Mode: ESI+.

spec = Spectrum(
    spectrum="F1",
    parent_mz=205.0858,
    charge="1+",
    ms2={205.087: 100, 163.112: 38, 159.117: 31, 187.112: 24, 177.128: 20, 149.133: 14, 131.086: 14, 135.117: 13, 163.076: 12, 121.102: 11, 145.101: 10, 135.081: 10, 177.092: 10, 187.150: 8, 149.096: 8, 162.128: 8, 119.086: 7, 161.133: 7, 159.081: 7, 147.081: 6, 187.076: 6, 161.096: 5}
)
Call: Best ion formula, uncertain: C12H13O3+. A better scan would help confirm this. tR 13.3 min.

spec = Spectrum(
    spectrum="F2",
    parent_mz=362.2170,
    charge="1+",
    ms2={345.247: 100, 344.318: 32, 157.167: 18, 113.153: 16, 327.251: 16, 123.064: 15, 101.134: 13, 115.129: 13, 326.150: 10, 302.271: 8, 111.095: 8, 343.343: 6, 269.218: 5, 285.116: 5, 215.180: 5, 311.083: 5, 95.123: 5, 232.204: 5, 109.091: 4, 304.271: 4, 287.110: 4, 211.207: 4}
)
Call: Composition C17H32NO7+; not identified further. A better scan would help confirm this. Much of the strong signal is not assigned to this ion. tR 13.4 min.

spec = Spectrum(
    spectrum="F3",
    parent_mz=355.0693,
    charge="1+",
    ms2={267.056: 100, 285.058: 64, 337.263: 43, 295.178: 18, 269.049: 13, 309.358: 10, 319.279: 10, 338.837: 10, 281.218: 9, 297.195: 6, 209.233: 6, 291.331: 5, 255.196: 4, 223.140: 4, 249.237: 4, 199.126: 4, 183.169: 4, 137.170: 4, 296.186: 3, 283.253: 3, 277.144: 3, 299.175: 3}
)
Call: Likely siloxane background ion. A better scan would help confirm this. tR 13.4 min.

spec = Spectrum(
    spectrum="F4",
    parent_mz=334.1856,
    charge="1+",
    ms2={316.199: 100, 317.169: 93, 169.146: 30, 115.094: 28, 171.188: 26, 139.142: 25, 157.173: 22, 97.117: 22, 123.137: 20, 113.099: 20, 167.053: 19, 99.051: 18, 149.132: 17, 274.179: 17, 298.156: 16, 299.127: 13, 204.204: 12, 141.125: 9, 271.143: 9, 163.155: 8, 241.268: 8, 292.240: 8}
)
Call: Composition C15H28NO7+; not identified further. A better scan would help confirm this. Much of the strong signal is not assigned to this ion. tR 13.3 min.

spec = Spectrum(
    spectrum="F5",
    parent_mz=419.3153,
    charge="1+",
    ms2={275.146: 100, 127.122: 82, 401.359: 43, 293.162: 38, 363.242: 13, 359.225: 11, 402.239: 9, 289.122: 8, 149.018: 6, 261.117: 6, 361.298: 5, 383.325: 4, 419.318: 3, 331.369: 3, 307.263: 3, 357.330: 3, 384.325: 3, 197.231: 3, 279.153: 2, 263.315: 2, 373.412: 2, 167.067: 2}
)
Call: Composition C26H43O4+; not identified further. A better scan would help confirm this. Much of the strong signal is not assigned to this ion. tR 13.4 min.

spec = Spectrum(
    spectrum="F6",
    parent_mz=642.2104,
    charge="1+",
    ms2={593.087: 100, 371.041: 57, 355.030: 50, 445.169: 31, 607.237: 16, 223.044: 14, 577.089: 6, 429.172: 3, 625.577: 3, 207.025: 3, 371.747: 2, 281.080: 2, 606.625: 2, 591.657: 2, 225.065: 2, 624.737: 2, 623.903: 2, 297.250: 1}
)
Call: Likely siloxane background ion. A better scan would help confirm this. tR 13.4 min.

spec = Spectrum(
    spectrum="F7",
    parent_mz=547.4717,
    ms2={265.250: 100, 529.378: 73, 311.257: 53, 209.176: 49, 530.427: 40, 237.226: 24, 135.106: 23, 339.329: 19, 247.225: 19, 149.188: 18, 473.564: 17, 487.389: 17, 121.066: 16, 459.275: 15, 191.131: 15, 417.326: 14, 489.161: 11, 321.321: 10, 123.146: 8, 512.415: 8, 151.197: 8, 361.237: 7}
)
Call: Best ion formula, uncertain: C35H63O4+. Much of the strong signal is not assigned to this ion. tR 13.2 min.

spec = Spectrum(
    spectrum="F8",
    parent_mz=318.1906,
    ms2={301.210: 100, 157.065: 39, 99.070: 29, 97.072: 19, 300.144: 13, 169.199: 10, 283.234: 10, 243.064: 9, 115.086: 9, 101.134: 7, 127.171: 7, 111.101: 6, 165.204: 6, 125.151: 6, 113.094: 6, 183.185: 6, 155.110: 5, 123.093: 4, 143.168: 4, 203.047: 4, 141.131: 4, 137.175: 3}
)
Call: Composition C15H28NO6+; not identified further. A better scan would help confirm this. Much of the strong signal is not assigned to this ion. tR 13.1 min.

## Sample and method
Source: Homo sapiens
Mass spectrometer: LTQ Orbitrap Velos
Sample metadata: time: 48 h; treatment: mock infection (no virus); method: lipidomics LC-MS/MS positive mode, LTQ Orbitrap Velos; extract: chloroform/methanol lipid phase (MPLEx); material: hepatocarcinoma cell line cells
Dataset: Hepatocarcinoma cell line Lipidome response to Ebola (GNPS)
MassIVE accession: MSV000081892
